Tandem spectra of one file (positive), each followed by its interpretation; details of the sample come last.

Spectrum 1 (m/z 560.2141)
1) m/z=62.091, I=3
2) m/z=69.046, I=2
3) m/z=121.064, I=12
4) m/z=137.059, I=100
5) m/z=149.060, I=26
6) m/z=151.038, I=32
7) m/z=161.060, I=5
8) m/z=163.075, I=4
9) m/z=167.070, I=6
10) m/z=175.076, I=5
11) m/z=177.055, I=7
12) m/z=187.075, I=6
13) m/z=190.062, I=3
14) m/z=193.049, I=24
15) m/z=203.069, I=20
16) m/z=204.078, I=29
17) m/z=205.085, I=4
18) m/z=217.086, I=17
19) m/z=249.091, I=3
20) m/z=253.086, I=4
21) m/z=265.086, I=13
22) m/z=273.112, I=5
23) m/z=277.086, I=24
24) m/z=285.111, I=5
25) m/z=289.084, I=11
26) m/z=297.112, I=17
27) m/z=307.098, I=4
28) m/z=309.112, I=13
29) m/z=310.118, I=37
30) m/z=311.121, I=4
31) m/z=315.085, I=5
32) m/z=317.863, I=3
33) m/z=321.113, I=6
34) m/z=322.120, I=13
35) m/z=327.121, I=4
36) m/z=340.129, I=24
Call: No confident formula. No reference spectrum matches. Observed at 557 s.

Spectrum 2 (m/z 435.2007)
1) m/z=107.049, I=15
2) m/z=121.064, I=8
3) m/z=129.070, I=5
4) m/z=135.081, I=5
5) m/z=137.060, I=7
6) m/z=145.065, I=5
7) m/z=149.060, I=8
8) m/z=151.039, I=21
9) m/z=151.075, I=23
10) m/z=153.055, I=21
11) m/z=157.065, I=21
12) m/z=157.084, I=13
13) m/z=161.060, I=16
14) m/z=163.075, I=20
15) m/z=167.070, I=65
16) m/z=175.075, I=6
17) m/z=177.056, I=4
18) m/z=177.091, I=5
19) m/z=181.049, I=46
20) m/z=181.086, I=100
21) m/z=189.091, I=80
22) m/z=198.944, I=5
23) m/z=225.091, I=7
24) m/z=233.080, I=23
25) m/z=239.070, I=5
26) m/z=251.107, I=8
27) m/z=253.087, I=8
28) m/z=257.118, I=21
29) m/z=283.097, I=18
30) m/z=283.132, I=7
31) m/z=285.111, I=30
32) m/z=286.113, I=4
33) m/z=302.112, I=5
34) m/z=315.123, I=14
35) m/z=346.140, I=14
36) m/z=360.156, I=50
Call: Fragments with one fitting formula: 129.070 C10H9+. No confident formula. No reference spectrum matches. Observed at 558 s.

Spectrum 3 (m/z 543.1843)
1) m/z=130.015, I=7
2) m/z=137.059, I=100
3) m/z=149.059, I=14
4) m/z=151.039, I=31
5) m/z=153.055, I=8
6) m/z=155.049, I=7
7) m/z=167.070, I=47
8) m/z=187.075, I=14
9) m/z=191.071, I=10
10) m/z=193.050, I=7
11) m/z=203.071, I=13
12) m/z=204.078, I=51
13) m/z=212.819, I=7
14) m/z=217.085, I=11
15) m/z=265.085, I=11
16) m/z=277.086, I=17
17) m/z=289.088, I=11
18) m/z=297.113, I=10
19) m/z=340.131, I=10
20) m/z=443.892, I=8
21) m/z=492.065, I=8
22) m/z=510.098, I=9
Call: No confident formula. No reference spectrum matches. Observed at 558 s.

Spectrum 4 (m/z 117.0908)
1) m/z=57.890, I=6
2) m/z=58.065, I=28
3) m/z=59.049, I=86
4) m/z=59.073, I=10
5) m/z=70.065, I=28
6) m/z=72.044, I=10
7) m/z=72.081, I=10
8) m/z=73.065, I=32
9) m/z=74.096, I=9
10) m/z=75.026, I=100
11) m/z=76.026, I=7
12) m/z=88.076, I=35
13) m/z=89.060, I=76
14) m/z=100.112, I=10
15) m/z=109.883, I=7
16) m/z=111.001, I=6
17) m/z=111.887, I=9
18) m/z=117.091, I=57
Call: The ion at 59.049 would be the monomer if this is a proton-bound dimer. Fragments with one fitting formula: 89.060 C4H9O2+, 88.076 C4H10NO+, 72.081 C4H10N+, 72.044 C3H6NO+, 70.065 C4H8N+, 59.049 C3H7O+, 58.065 C3H8N+. Possible markers: 89.060 (polyethylene glycol unit), 70.065 (proline immonium). No confident formula. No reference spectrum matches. Observed at 561 s.

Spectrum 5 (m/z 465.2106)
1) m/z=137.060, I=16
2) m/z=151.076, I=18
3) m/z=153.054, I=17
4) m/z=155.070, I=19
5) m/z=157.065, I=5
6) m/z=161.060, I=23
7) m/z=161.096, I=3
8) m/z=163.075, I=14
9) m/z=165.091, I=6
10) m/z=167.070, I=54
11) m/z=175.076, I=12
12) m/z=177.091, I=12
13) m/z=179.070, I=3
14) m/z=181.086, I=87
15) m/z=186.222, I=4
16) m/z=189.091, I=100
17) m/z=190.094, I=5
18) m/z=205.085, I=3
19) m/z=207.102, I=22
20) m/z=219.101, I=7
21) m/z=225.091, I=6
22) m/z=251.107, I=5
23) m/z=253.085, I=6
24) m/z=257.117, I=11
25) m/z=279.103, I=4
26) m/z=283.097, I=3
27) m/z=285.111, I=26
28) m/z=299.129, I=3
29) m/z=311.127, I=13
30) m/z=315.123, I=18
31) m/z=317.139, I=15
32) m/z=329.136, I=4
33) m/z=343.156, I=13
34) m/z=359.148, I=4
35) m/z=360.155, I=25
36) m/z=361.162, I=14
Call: No confident formula. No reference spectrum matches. Observed at 562 s.

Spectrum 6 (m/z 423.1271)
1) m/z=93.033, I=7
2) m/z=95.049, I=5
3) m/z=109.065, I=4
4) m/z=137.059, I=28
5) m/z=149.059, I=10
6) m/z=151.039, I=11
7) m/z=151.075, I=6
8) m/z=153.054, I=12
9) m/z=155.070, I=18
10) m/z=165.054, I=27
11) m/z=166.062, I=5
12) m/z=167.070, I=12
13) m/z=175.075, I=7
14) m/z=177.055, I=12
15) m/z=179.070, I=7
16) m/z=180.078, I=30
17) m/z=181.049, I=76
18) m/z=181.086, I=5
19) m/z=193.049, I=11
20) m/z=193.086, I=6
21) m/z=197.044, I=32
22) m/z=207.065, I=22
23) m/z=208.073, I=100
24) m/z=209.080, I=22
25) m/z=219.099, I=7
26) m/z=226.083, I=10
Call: No confident formula. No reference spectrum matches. Observed at 564 s.

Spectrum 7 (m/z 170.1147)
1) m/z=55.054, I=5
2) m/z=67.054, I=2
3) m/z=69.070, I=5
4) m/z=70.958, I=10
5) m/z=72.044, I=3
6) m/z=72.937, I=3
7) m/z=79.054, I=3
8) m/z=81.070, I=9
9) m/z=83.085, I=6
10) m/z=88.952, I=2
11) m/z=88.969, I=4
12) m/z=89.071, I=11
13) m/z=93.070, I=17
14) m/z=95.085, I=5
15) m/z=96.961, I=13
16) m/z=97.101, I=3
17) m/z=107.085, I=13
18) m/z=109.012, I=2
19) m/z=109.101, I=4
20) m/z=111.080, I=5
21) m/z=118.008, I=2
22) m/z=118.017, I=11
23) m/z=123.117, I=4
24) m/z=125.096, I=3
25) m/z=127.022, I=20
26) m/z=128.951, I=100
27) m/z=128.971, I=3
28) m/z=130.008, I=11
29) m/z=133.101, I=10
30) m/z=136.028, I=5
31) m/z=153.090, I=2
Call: No confident formula. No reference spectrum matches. Observed at 565 s.

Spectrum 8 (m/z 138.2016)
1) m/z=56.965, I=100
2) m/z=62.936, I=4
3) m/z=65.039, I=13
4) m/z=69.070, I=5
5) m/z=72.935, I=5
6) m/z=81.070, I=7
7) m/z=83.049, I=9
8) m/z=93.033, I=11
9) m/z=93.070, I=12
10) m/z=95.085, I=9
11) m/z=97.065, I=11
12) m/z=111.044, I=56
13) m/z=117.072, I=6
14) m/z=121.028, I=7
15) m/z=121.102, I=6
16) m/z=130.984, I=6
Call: No confident formula. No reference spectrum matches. Observed at 565 s.

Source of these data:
Listed for the study as a whole: Bacteria, Fungi
Acquired on: Q Exactive Plus
This injection: extract: 50% methanol soak; method: reverse phase LC-MS/MS, Q Exactive Plus; material: wood shavings extract
Study: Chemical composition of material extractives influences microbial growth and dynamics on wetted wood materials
